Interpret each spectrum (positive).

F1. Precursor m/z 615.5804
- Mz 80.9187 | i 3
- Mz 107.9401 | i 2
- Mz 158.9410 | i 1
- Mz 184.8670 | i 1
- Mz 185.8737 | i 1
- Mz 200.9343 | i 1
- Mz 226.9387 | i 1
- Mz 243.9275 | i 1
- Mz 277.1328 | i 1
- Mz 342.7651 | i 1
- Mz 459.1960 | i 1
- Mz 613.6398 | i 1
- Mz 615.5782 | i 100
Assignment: Reads as inorganic or metal-containing ion. This scan alone may not settle the call. Retention time: 9.2 min.

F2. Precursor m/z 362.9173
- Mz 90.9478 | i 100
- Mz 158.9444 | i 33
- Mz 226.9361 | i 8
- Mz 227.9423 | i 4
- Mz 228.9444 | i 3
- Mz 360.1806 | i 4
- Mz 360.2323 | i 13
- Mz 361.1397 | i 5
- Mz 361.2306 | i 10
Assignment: Reads as inorganic or metal-containing ion. Retention time: 10.0 min.

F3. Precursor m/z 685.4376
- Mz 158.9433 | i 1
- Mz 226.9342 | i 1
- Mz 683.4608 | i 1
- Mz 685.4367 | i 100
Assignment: Ion formula probably C42H63NaO4P+. This ion alone may not settle the call. Retention time: 10.1 min.

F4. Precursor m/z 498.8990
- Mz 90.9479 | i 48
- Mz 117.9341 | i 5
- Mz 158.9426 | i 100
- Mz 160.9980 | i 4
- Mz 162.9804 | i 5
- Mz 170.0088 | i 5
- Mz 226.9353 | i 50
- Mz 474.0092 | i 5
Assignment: Reads as inorganic or metal-containing ion. Retention time: 10.4 min.

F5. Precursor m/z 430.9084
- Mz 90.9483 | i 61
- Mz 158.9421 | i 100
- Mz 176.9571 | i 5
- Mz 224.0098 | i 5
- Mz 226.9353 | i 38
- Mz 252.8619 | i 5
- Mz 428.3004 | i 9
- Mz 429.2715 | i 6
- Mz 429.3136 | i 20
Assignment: Reads as inorganic or metal-containing ion. Retention time: 10.5 min.

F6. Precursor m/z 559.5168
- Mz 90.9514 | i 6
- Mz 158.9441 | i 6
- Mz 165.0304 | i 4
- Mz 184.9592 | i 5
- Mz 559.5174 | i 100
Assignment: Reads as inorganic or metal-containing ion. This scan alone may not settle the call. Retention time: 10.9 min.

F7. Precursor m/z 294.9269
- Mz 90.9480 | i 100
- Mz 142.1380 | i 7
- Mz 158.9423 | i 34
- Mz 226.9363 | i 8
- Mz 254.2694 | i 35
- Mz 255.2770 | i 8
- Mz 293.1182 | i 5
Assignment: Reads as inorganic or metal-containing ion. Retention time: 11.0 min.

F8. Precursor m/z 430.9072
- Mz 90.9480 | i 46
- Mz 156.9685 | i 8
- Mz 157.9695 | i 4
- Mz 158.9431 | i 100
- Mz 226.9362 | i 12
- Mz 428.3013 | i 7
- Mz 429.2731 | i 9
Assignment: Reads as inorganic or metal-containing ion. Retention time: 11.0 min.

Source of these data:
Source given for the study: Rivulariaceae
Mass spectrometer: maXis
Preparation in this study: Cyanobacteria extracts and SPE fractions; UltiMate 3000 UPLC, Kinetex 1.7 um C18 column (50x2.1 mm), maXis Impact HD Q-TOF, ESI.
Method: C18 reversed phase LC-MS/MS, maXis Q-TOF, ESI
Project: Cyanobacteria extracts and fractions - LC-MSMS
